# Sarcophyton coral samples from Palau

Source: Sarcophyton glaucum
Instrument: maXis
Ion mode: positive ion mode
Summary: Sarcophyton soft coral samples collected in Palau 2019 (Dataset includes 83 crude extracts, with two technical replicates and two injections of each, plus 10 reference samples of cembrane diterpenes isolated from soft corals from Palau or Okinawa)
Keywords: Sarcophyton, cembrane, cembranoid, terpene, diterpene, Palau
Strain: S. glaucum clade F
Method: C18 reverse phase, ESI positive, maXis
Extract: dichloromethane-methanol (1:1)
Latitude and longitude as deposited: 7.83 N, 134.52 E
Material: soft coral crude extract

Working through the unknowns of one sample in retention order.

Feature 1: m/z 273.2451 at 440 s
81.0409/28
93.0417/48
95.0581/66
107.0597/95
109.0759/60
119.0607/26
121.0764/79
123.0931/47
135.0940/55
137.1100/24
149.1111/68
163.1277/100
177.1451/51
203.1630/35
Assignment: No confident match or formula.

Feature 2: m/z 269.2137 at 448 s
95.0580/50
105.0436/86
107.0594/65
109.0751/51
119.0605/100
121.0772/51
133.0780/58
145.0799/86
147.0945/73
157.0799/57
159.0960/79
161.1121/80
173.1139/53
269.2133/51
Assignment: Not annotated.

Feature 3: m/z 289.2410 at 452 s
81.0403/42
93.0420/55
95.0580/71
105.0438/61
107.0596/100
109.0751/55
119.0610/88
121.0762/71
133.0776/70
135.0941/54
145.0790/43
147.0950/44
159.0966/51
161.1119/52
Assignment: Unknown.

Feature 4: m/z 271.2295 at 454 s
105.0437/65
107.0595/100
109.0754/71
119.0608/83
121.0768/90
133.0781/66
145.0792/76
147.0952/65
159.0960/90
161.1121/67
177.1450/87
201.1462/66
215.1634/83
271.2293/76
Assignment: Not annotated.

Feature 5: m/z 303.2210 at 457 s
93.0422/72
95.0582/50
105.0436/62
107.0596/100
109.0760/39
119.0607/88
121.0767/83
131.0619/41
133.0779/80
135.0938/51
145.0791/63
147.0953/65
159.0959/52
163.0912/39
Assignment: Unassigned.

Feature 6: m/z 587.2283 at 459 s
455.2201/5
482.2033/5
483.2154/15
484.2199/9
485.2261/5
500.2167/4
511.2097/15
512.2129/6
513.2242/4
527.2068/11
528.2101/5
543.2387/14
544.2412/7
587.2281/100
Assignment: Candidate ion formulas, none certain: C26H39N2O11S+ (79% of fragment height). Neutral losses: CO2 to 543.2387, C2H4O2 to 527.2068.

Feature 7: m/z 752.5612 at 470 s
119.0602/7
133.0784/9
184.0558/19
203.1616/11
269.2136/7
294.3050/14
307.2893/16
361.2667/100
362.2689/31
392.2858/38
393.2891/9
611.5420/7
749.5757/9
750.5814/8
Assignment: Ion formula probably C43H79NO7P+. This scan alone may not settle the call.

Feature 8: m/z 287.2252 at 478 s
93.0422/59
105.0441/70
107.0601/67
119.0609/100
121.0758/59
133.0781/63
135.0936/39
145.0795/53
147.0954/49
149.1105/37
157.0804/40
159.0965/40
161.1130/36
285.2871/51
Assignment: Candidate ion formulas, none certain: C16H32ClN2+ (44% of fragment height). Small ions: 119.0609 C7H7N2+.

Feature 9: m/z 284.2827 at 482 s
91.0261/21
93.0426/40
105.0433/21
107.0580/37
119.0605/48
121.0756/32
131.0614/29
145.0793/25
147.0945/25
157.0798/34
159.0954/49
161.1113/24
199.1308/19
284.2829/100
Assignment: No annotation.

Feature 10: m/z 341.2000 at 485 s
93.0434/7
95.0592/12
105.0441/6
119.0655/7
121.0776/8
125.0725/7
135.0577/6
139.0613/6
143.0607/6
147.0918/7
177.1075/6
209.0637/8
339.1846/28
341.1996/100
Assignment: Small ions: 147.0918 C9H11N2+, 143.0607 C9H7N2+, 139.0613 C5H7N4O+.

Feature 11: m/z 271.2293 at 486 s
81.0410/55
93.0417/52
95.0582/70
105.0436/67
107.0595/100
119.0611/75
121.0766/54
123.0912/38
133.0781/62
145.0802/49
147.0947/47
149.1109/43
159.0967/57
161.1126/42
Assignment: Unassigned.

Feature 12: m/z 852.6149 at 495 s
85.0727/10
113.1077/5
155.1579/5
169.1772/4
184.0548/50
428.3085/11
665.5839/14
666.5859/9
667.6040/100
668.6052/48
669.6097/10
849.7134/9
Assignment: Ion formula probably C48H87NO9P+.
Peak assignments: 665.5839 C38H82O6P+ | 667.6040 C45H79O3+

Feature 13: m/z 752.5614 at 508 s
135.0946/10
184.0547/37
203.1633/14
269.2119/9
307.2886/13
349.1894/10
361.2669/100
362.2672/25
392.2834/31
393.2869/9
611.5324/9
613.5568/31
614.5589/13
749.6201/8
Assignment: Ion formula probably C43H79NO7P+. This scan alone may not settle the call.

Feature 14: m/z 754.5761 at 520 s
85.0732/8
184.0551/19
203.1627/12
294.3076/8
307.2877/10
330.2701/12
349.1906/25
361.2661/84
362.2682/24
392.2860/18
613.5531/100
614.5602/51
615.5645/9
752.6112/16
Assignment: Ion formula probably C43H81NO7P+.

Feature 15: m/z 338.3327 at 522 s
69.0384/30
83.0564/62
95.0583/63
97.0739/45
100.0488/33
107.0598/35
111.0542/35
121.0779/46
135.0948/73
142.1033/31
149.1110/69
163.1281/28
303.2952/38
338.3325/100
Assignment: Neutral losses: H2O + NH3 to 303.2952. Small ions: 107.0598 C6H7N2+.

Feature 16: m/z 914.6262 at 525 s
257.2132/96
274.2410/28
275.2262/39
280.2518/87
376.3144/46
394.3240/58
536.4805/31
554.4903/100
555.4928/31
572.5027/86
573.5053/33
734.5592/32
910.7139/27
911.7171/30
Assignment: Neutral losses: C6H12O6 to 734.5592.

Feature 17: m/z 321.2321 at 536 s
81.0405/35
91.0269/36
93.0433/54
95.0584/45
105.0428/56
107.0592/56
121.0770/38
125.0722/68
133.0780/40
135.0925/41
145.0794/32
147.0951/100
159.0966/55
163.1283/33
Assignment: No annotation.

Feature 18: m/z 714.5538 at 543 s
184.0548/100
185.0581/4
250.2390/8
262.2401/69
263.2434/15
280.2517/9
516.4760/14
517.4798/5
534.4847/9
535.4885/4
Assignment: Ion formula probably C40H76NO9+. This scan alone may not settle the call. Some main peaks are unassigned, so the spectrum may be mixed.

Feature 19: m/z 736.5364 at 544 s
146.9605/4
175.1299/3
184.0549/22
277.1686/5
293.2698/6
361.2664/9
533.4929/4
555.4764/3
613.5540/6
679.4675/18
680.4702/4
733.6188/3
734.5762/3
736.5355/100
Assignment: Ion formula probably C40H75NNaO9+. This ion alone may not settle the call.

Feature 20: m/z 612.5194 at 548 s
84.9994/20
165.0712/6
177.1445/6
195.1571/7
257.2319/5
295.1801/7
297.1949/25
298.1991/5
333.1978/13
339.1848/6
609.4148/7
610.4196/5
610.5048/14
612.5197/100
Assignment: No annotation.

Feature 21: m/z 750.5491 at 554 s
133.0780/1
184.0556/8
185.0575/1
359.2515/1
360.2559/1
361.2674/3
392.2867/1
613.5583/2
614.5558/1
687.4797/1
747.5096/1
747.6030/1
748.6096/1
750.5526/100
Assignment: Ion formula probably C41H77NNaO9+. This ion alone may not settle the call.

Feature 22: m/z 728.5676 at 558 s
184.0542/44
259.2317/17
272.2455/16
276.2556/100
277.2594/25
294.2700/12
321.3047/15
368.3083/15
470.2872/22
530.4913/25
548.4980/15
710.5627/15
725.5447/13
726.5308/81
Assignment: Ion formula probably C41H78NO9+. This scan alone may not settle the call.

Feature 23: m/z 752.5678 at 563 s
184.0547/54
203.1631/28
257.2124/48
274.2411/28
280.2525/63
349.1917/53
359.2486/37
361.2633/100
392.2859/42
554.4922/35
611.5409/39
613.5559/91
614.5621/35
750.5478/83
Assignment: Ion formula probably C43H78NO9+. This ion alone may not settle the call.

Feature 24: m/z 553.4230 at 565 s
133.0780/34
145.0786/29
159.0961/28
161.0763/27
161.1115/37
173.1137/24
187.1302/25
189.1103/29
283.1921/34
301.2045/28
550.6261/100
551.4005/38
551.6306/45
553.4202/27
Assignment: Unknown.

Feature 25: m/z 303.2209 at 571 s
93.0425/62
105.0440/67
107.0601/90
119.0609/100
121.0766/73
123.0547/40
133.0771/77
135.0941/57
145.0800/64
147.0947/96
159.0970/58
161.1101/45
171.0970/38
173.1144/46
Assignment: No confident match or formula.

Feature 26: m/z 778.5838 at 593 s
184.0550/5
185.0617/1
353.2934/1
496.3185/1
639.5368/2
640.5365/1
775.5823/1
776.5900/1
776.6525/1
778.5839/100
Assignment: Ion formula probably C43H81NNaO9+. This ion alone may not settle the call.

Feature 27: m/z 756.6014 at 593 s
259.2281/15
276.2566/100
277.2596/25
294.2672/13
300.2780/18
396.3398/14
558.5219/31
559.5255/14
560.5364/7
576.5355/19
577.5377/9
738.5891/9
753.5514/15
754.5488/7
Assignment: Ion formula probably C43H82NO9+. This scan alone may not settle the call. Some main peaks are unassigned, so the spectrum may be mixed.

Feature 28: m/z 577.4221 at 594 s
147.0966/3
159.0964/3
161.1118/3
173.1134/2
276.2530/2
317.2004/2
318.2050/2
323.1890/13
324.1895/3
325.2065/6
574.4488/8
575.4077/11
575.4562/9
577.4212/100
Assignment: Unknown.

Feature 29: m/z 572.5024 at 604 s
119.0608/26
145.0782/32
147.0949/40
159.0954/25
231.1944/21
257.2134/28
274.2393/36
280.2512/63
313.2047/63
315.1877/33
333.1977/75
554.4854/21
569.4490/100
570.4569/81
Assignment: Small ions: 119.0608 C7H7N2+.
